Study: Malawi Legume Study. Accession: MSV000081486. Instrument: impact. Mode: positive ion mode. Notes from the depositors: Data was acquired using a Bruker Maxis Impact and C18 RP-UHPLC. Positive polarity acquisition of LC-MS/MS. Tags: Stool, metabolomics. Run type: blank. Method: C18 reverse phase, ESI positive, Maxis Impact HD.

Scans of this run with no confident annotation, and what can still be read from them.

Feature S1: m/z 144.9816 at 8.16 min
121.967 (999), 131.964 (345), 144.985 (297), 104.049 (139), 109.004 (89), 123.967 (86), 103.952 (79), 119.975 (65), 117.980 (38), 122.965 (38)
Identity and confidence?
Reads as inorganic or metal-containing ion.

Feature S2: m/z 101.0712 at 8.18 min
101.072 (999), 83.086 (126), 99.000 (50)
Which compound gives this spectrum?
Tentative composition C4H9N2O+. This scan alone may not settle the call.

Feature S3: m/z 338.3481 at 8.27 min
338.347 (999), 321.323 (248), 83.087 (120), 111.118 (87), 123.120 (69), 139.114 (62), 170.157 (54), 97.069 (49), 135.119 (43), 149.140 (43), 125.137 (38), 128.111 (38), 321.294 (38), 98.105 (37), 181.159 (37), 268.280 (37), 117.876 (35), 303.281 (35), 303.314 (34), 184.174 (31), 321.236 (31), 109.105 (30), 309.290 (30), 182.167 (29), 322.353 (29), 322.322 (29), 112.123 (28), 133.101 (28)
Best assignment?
Mass differences fit NH3 to 321.323. Low-mass fragments fit 133.101 C10H13+.

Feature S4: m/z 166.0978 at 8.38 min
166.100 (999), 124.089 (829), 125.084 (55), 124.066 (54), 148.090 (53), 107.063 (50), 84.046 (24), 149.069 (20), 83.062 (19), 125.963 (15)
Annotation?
Formula candidates: C8H12N3O+, score 0.80. If right, neutral C8H11N3O, [M+H]+.

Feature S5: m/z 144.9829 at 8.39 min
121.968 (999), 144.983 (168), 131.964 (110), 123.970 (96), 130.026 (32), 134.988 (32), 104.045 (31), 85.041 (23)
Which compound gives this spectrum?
Tentative composition C5H2N2NaS+. This scan alone may not settle the call. Some main peaks are unassigned, so the spectrum may be mixed.

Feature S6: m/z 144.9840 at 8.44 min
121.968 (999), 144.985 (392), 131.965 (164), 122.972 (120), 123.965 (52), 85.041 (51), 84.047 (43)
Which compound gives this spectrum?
Tentative composition C5H2N2NaS+. This scan alone may not settle the call. Some main peaks are unassigned, so the spectrum may be mixed.

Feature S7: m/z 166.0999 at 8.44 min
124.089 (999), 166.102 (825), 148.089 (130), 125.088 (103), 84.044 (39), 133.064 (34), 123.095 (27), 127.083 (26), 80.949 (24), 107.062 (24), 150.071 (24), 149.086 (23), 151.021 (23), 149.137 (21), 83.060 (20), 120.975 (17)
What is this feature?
Mass differences fit H2O to 148.089, C2H2O to 124.089.

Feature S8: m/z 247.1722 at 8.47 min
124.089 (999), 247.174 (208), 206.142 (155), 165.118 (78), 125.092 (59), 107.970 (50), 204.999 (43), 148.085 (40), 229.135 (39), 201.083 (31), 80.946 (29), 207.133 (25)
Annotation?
The ion at 124.089 would be the monomer if this is a proton-bound dimer. Formula candidates: C13H27O2S+, score 0.10.

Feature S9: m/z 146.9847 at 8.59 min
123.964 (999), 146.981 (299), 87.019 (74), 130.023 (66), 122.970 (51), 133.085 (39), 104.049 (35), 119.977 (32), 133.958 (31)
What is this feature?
Reads as inorganic or metal-containing ion.

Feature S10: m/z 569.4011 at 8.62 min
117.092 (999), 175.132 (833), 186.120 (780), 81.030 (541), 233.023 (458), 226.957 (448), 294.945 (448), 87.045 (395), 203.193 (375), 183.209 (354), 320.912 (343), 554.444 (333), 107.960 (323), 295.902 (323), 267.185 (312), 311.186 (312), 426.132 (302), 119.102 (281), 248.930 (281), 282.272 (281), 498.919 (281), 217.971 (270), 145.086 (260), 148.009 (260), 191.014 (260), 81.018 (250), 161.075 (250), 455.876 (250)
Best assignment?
Low-mass fragments fit 117.092 C6H13O2+, 87.045 C4H7O2+.

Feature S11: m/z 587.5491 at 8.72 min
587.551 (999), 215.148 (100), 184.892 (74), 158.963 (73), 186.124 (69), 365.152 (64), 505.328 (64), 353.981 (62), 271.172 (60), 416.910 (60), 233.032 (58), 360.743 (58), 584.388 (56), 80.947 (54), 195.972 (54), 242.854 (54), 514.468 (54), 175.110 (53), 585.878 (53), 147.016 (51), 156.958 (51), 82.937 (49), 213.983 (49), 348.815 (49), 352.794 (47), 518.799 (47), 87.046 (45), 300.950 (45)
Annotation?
Tentative composition C36H72N2NaO2+. This ion alone may not settle the call.

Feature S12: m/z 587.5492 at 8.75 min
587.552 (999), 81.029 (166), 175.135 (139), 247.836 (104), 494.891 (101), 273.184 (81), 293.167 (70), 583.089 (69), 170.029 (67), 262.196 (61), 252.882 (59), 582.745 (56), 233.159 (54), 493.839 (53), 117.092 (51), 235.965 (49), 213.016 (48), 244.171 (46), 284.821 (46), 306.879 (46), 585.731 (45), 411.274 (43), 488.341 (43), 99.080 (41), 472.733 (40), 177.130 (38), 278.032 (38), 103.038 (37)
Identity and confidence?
Tentative composition C36H72N2NaO2+. This ion alone may not settle the call.

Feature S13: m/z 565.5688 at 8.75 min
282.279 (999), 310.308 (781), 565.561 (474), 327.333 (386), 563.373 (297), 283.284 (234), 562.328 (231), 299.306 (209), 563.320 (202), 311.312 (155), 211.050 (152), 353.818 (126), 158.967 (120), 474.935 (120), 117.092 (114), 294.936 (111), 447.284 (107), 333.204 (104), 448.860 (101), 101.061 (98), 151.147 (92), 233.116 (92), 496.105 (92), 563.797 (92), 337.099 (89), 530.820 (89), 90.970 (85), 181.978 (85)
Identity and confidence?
Tentative composition C36H73N2O2+. This scan alone may not settle the call.

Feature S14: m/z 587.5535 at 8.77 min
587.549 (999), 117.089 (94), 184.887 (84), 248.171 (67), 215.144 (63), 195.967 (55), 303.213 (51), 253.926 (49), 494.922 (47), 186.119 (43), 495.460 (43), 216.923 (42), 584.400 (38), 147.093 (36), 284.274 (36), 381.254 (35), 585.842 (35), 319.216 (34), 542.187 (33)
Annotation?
Tentative composition C36H72N2NaO2+. This ion alone may not settle the call.

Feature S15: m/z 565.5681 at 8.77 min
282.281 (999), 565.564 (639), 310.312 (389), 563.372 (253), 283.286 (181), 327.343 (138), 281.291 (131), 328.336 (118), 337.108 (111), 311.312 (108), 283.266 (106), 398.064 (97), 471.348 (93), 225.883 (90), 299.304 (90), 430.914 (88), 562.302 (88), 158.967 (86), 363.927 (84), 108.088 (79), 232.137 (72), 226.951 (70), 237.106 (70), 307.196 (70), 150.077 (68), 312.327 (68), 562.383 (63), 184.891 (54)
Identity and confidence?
Tentative composition C36H73N2O2+.
Candidates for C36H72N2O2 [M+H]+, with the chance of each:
  N-[2-(hexadecanoylamino)ethyl]octadecanamide, CCCCCCCCCCCCCCCCCC(=O)NCCNC(=O)CCCCCCCCCCCCCCC: 0.20
  N-[4-(hexadecanoylamino)butyl]hexadecanamide, CCCCCCCCCCCCCCCC(=O)NCCCCNC(=O)CCCCCCCCCCCCCCC: 0.08
  not listed: 0.72

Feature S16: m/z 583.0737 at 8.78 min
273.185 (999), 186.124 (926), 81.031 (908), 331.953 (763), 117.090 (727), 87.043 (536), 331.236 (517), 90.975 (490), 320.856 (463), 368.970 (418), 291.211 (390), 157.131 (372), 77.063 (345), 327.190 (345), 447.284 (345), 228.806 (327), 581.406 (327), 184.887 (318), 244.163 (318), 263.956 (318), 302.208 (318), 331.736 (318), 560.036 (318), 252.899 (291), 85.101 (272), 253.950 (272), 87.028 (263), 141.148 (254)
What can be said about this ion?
Reads as inorganic or metal-containing ion. This scan alone may not settle the call.

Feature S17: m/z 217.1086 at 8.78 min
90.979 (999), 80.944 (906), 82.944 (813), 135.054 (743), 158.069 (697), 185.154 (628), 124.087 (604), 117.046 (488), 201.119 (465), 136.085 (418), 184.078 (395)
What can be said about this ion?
Reads as inorganic or metal-containing ion. This scan alone may not settle the call.

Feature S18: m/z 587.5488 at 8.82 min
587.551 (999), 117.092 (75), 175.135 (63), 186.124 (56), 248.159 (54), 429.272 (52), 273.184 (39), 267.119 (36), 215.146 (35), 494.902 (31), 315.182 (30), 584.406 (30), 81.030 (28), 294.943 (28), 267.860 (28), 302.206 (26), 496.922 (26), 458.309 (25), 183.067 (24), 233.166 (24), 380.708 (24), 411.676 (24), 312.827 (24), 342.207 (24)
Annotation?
The ion is C36H72N2NaO2+. This ion alone may not settle the call.

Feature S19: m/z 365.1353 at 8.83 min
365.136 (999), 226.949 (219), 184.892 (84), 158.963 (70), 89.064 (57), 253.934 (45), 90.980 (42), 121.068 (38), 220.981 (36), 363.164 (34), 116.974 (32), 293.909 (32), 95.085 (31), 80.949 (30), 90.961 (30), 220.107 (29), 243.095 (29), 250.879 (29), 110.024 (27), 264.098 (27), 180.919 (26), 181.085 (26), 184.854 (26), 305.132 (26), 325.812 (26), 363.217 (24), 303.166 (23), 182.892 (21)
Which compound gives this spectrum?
Low-mass fragments fit 110.024 C5H4NO2+, 95.085 C7H11+.
